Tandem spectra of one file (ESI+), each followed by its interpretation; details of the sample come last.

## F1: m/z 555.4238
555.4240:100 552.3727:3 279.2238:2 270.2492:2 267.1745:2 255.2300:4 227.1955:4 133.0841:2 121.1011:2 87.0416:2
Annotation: Best ion formula, uncertain: C30H60NaO7+. A better scan would help confirm this. Retention time: 8.7 min.

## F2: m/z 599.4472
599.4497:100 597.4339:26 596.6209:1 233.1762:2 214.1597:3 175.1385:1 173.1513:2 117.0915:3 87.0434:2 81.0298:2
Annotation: Best ion formula, uncertain: C32H64NaO8+. Another ion of the same compound would help confirm this. Retention time: 8.7 min.

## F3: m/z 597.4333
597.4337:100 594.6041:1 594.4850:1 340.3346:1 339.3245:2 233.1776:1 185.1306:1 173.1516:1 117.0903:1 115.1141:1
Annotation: Best ion formula, uncertain: C32H62NaO8+. Another ion of the same compound would help confirm this. Retention time: 8.7 min.

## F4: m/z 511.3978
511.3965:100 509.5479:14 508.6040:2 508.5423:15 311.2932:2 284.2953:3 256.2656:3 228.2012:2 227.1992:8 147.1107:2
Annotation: Best ion formula, uncertain: C28H56NaO6+. A better scan would help confirm this. Retention time: 8.7 min.

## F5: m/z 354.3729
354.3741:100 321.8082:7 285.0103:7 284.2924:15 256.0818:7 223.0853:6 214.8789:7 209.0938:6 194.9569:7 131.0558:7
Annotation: Composition C23H48NO+; not identified further. A better scan would help confirm this. Retention time: 8.7 min.

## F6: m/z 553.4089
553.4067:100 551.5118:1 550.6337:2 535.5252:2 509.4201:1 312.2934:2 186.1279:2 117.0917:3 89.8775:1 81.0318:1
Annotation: Best ion formula, uncertain: C30H58NaO7+. A better scan would help confirm this. Retention time: 8.8 min.

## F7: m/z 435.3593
433.3013:8 267.1702:8 249.0190:3 247.0069:6 231.0181:4 229.0033:5 215.0098:5 213.0147:4 116.9942:14 98.9838:100[H4O4P+]
Annotation: Composition C24H52O4P+; not identified further. A better scan would help confirm this. Estimated probability 0.93. Retention time: 8.8 min.
Possible structures for C24H51O4P [M+H]+ (probability): Tris(2-ethylhexyl)phosphate, CCCCC(CC)COP(=O)(OCC(CC)CCCC)OCC(CC)CCCC 0.21; didodecyl hydrogen phosphate, CCCCCCCCCCCCOP(=O)(O)OCCCCCCCCCCCC 0.10; trioctyl phosphate, CCCCCCCCOP(=O)(OCCCCCCCC)OCCCCCCCC 0.03; other 0.66

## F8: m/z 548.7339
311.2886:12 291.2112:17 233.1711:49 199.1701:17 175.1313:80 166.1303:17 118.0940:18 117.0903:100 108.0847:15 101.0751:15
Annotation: Formula: undetermined. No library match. Retention time: 8.8 min.

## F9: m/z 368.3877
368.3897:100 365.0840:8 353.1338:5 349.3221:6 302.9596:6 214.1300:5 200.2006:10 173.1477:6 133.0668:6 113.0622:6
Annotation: Best ion formula, uncertain: C24H50NO+. A better scan would help confirm this. Retention time: 8.9 min.

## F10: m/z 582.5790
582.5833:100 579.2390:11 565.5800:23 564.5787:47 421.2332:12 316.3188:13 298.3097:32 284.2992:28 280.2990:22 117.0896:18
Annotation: Best ion formula, uncertain: C37H76NO3+. A better scan would help confirm this. Retention time: 8.9 min.

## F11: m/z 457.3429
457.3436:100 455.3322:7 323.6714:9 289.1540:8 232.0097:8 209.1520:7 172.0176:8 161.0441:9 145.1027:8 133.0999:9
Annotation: Best ion formula, uncertain: C28H45N2O3+. A better scan would help confirm this. Retention time: 8.9 min.

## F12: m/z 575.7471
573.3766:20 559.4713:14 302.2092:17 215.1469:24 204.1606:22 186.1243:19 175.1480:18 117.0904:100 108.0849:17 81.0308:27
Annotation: Small ions: 117.0904 C6H13O2+. Formula: undetermined. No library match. Retention time: 8.9 min.

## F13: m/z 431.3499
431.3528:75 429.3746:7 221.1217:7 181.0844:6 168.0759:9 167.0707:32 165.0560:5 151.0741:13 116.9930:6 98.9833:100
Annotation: Best ion formula, uncertain: C28H47O3+. A better scan would help confirm this. Retention time: 9.0 min.

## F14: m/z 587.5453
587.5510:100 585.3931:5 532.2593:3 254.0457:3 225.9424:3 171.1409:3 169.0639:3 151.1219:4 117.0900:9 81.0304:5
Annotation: Best ion formula, uncertain: C36H72N2NaO2+. Another ion of the same compound would help confirm this. Retention time: 9.1 min.

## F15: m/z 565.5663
565.5669:100[C36H73N2O2+ (precursor)] 327.3358:12[C20H43N2O+] 311.3137:12 310.3103:57[C20H40NO+] 309.3268:10[C20H41N2+] 300.3064:4 299.3046:16[C18H39N2O+] 283.2823:15 282.2790:62[C18H36NO+] 281.2944:9[C18H37N2+]
Annotation: [M+H]+ of C36H72N2O2; probably N-[2-(hexadecanoylamino)ethyl]octadecanamide, CCCCCCCCCCCCCCCCCC(=O)NCCNC(=O)CCCCCCCCCCCCCCC or a near isomer. Likely class: Fatty Acyls. Estimated probability 0.73. Retention time: 9.1 min.
Possible structures for C36H72N2O2 [M+H]+ (probability): N-[2-(hexadecanoylamino)ethyl]octadecanamide, CCCCCCCCCCCCCCCCCC(=O)NCCNC(=O)CCCCCCCCCCCCCCC 0.73; other 0.27

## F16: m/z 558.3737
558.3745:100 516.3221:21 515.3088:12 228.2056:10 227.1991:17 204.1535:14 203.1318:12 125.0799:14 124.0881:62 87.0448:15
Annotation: Formula: undetermined. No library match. Retention time: 9.1 min.

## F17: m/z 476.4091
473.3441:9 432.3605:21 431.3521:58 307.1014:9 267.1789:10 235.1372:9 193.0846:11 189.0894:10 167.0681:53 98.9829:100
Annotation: Best ion formula, uncertain: C30H54NO3+. Much of the strong signal is not assigned to this ion. Retention time: 9.1 min.

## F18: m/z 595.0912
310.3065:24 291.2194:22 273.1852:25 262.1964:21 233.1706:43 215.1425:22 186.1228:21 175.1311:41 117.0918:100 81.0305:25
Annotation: Formula: undetermined. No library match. Retention time: 9.2 min.

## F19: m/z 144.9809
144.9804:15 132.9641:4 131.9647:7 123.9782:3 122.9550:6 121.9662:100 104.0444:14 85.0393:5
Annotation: Likely inorganic or metal-containing ion. A better scan would help confirm this. Estimated probability 0.70. Retention time: 9.2 min.

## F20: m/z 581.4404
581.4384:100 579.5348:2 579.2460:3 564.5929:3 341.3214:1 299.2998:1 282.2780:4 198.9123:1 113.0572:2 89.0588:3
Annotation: Best ion formula, uncertain: C32H62NaO7+. Another ion of the same compound would help confirm this. Retention time: 9.2 min.

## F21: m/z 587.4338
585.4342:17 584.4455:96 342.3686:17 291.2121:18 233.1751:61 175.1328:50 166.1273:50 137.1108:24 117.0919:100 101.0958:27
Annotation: Small ions: 101.0958 C6H13O+. Formula: undetermined. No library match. Retention time: 9.2 min.

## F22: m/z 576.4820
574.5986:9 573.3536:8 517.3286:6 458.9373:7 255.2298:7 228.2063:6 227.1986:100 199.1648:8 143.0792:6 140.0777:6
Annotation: Best ion formula, uncertain: C32H66NO7+. A better scan would help confirm this. Retention time: 9.2 min.

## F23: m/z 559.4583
557.4632:6 556.5374:14 282.2766:10 255.2309:7[C16H31O2+] 228.2030:19 227.2003:100[C14H27O2+] 199.1712:7 126.0640:6 124.0832:13 98.9871:6
Annotation: Best ion formula, uncertain: C32H63O7+. A better scan would help confirm this. Estimated probability 0.89. Retention time: 9.2 min.
Possible structures for C32H62O7 [M+H]+ (probability): CCCCCCCCCCCC(=O)OCCOCCOCCOCCOC(=O)CCCCCCCCCCC 0.12; other 0.88

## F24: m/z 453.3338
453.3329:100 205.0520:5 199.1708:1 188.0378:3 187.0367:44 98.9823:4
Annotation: Best ion formula, uncertain: C30H45O3+. A better scan would help confirm this. Retention time: 9.2 min.

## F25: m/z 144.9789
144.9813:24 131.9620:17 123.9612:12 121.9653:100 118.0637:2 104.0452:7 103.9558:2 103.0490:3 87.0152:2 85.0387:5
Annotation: Likely inorganic or metal-containing ion. Estimated probability 0.80. Retention time: 9.2 min.

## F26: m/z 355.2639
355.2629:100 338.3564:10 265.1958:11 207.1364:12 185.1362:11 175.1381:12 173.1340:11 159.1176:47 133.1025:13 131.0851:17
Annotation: Composition C24H35O2+; not identified further. A better scan would help confirm this. Retention time: 9.3 min.

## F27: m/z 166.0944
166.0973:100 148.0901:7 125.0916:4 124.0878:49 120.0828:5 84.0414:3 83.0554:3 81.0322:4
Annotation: Likely formula C10H12O2 ([M+H]+, ion C10H13O2+). The selected precursor is its M+1 isotope peak. Estimated probability 0.80. Retention time: 9.3 min.

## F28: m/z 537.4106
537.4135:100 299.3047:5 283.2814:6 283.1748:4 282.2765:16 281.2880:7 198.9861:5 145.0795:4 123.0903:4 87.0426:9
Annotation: Best ion formula, uncertain: C30H58NaO6+. Another ion of the same compound would help confirm this. Retention time: 9.3 min.

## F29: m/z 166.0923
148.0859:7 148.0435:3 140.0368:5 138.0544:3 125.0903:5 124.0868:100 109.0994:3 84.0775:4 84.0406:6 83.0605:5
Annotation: Formula: undetermined. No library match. Retention time: 9.3 min.

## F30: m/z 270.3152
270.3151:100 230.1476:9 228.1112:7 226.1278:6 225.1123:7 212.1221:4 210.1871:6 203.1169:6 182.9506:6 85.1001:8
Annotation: Best ion formula, uncertain: C18H40N+. Retention time: 9.3 min.

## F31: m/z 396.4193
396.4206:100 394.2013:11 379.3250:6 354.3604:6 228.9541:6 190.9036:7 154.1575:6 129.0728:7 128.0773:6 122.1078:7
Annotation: Best ion formula, uncertain: C26H54NO+. A better scan would help confirm this. Retention time: 9.4 min.

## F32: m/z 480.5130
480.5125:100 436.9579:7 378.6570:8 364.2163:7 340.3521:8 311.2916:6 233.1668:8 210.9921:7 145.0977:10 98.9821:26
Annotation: Best ion formula, uncertain: C32H66NO+. A better scan would help confirm this. Retention time: 9.5 min.

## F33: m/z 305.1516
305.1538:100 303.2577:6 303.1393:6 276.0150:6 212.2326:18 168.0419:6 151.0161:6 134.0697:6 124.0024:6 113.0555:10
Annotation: Best ion formula, uncertain: C16H22ClN4+. A better scan would help confirm this. Retention time: 9.6 min.

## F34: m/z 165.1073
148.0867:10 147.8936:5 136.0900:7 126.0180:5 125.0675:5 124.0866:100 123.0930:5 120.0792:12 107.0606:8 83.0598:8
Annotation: Formula: undetermined. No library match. Retention time: 9.6 min.

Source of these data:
Species: Homo sapiens
Acquired on: maXis impact HD
Extract: 90% ethanol-water
Material: stool (fecal swab)
Method: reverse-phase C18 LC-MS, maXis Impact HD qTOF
Data set: American Gut Phase 1 - Metabolomics
